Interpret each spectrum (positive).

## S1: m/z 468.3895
strong (>30%): 451.3646 [C24H51O7+ loss of NH3] 452.3654 89.0580
medium (5-30%): 468.3890 [C24H54NO7+ (precursor)] 133.0866 121.0995 177.1140 99.1175 [C7H15+] 175.1560 205.1925 257.2481 [C16H33O2+] 348.2293 466.3197 465.2825 287.2109 407.2268 466.2901 133.1080 284.1797 135.1181 283.1738 [C12H27O7+] 339.1493
Call: Likely formula C24H50O7 ([M+NH4]+, ion C24H54NO7+). A better scan would help confirm this. Eluted at 6.6 min.
Chance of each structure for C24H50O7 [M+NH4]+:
  Hexaethylene glycol monododecyl ether, CCCCCCCCCCCCOCCOCCOCCOCCOCCOCCO 27%
  other 73%

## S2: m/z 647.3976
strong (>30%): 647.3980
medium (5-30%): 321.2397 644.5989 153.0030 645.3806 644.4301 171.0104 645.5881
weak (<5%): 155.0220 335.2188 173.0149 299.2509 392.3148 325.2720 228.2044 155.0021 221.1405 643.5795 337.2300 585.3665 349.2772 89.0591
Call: Fragments with one fitting formula: 89.0591 C4H9O2+. Commonly read as 89.0591 (polyethylene glycol unit), though other structures fit. Eluted at 6.7 min.

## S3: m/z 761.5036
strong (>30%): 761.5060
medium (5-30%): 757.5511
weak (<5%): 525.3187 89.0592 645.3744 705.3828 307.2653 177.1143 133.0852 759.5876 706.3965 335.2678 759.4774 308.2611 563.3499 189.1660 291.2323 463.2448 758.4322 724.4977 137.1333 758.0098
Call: Best ion formula, uncertain: C40H73O13+. A better scan would help confirm this. Eluted at 6.7 min.

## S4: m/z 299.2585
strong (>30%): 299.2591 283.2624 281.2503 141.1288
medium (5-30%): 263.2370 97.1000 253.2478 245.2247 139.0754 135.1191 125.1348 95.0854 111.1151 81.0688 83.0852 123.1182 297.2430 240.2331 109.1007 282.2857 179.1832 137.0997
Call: The ion is C18H35O3+. Eluted at 6.7 min.

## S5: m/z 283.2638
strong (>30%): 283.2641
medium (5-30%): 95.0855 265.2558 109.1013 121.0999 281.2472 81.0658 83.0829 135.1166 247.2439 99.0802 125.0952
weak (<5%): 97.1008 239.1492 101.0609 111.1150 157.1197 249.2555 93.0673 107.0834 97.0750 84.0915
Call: The ion is C18H35O2+. Eluted at 6.7 min.

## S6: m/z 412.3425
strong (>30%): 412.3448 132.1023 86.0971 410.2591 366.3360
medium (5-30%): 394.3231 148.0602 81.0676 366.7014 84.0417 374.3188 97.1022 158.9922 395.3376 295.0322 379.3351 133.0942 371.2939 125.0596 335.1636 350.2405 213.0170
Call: Mass differences fit CH2O2 to 366.3360. Fragments with one fitting formula: 132.1023 C6H14NO2+, 86.0971 C5H12N+. Commonly read as 86.0971 (leucine or isoleucine immonium), though other structures fit. Eluted at 6.7 min.

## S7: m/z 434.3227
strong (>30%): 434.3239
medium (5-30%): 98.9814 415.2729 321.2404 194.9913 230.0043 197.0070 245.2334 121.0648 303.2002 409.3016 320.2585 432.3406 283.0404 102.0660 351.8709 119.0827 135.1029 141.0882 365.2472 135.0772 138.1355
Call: The ion is C24H45NNaO4+. This ion alone may not settle the call. Eluted at 6.7 min.

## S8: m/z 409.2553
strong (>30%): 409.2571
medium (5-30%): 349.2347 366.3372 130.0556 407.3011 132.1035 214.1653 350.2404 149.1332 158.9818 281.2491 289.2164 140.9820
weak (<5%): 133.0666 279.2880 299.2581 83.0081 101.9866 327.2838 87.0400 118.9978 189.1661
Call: Best ion formula, uncertain: C21H38NaO6+. A better scan would help confirm this. Eluted at 6.7 min.

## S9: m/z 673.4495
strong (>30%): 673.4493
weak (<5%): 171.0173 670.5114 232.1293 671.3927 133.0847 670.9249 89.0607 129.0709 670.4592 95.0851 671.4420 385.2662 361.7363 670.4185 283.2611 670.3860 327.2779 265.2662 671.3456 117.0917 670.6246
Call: Best ion formula, uncertain: C36H65O11+. A better scan would help confirm this. Eluted at 6.7 min.

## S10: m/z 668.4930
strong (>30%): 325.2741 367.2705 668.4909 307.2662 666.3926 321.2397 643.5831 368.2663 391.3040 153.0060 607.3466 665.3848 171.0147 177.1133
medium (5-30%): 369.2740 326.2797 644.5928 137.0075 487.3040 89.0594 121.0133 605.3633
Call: Best ion formula, uncertain: C34H70NO11+. The call may need more than this one scan. Eluted at 6.7 min.

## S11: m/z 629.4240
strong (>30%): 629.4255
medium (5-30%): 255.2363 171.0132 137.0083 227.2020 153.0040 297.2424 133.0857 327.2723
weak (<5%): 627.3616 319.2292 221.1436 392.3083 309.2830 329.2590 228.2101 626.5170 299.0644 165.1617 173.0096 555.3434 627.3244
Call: Best ion formula, uncertain: C34H61O10+. A better scan would help confirm this. Eluted at 6.8 min.

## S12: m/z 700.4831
strong (>30%): 227.2001 [C14H27O2+] 700.4828 [C34H70NO13+ (precursor)] 367.2638 [C25H35O2+] 87.0429 [C4H7O2+]
medium (5-30%): 697.3808 368.2677 229.0015 353.2349 [C23H31NO2+•] 265.1645 [C12H25O6+] 369.2731 89.0608 637.3553 385.2629 197.0184 698.5320 228.2051 602.3156 291.2387 698.3749 405.2200 184.0730 381.2506
Call: [M+NH4]+ of C34H66O13; a weak lead is CCCCCCCCCCCC(=O)OCCOCCOCCOCCOCCOCCOCCOCCOCCOCCOC(C)=O or something close to it. A better scan would help confirm this. Eluted at 6.8 min.
Chance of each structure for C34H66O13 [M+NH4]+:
  CCCCCCCCCCCC(=O)OCCOCCOCCOCCOCCOCCOCCOCCOCCOCCOC(C)=O 69%
  CCCCCCCCCCCC(=O)OCCOCCOCCOCCOCCOCCOCCOCCOCCOCCC(=O)OC 3%
  other 28%

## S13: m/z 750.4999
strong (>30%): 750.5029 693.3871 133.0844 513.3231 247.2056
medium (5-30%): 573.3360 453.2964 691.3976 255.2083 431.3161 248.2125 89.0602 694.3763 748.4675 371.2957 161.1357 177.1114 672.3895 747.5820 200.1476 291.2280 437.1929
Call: Fragments with one fitting formula: 89.0602 C4H9O2+. Commonly read as 89.0602 (polyethylene glycol unit), though other structures fit. Eluted at 6.8 min.

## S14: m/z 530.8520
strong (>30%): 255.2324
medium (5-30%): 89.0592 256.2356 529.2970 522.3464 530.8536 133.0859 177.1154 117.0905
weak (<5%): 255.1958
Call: Fragments with one fitting formula: 133.0859 C6H13O3+, 89.0592 C4H9O2+. Commonly read as 89.0592 (polyethylene glycol unit), though other structures fit. Eluted at 6.8 min.

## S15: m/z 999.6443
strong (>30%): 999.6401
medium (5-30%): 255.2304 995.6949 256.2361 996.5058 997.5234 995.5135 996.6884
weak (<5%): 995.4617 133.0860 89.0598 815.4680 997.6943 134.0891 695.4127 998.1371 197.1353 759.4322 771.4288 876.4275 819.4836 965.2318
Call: Best ion formula, uncertain: C48H96NaO19+. This ion alone may not settle the call. Eluted at 6.8 min.

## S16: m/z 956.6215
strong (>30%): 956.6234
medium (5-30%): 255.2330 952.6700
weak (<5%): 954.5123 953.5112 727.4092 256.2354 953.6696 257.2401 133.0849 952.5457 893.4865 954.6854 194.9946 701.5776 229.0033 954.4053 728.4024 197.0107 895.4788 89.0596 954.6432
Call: Best ion formula, uncertain: C51H91NO13P+. Eluted at 6.8 min.

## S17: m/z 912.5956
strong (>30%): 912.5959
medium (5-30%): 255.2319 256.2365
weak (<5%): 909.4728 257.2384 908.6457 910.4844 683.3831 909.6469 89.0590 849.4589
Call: Best ion formula, uncertain: C49H87NO12P+. A better scan would help confirm this. Eluted at 6.8 min.

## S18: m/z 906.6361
strong (>30%): 255.2329 [C16H31O2+] 906.6373 [C44H92NO17+ (precursor)]
medium (5-30%): 256.2366 133.0856 [C6H13O3+]
weak (<5%): 89.0584
Call: [M+NH4]+ of C44H88O17; probably CCCCCCCCCCCCCC(=O)OCCOCCOCCOCCOCCOCCOCCOCCOCCOCCOCCOCCOCCOCCOCCO or a near isomer. Class: Fatty Acyls. Eluted at 6.8 min.
Chance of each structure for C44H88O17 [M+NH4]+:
  CCCCCCCCCCCCCC(=O)OCCOCCOCCOCCOCCOCCOCCOCCOCCOCCOCCOCCOCCOCCOCCO 78%
  other 22%

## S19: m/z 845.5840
strong (>30%): 255.2327 [C16H31O2+]
medium (5-30%): 845.5861 [C42H85O16+ (precursor)] 256.2350 89.0590 [C4H9O2+] 177.1121 [C8H17O4+]
weak (<5%): 133.0857 [C6H13O3+]
Call: [M+H]+ of C42H84O16; a weak lead is CCCCCCCCCCCCCC(=O)OCCOCCOCCOCCOCCOCCOCCOCCOCCOCCOCCOCCOCCOCCO or something close to it. Eluted at 6.8 min.
Chance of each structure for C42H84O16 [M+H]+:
  CCCCCCCCCCCCCC(=O)OCCOCCOCCOCCOCCOCCOCCOCCOCCOCCOCCOCCOCCOCCO 62%
  other 38%

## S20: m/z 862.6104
strong (>30%): 255.2329 [C16H31O2+] 862.6098 [C42H88NO16+ (precursor)]
medium (5-30%): 256.2364 133.0859 [C6H13O3+] 89.0590 [C4H9O2+]
Call: [M+NH4]+ of C42H84O16; probably CCCCCCCCCCCCCC(=O)OCCOCCOCCOCCOCCOCCOCCOCCOCCOCCOCCOCCOCCOCCO or a near isomer. Class: Fatty Acyls. Eluted at 6.8 min.
Chance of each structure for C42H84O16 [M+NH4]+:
  CCCCCCCCCCCCCC(=O)OCCOCCOCCOCCOCCOCCOCCOCCOCCOCCOCCOCCOCCOCCO 78%
  other 22%

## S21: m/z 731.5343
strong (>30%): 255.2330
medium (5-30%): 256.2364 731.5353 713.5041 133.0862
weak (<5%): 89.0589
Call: Best ion formula, uncertain: C37H77O13+. What was isolated is the M+2 isotope of that ion. Eluted at 6.9 min.

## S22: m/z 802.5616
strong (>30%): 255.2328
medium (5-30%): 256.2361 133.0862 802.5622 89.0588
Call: Fragments with one fitting formula: 133.0862 C6H13O3+, 89.0588 C4H9O2+. Eluted at 6.9 min.

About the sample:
Organism or sample type: Homo sapiens
MS platform: maXis
Study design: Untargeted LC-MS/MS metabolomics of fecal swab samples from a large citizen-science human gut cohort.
Clinical group: healthy
Extract: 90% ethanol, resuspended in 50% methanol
Material: feces
Project: AmericanGut3K dataset
Tags: Fecal
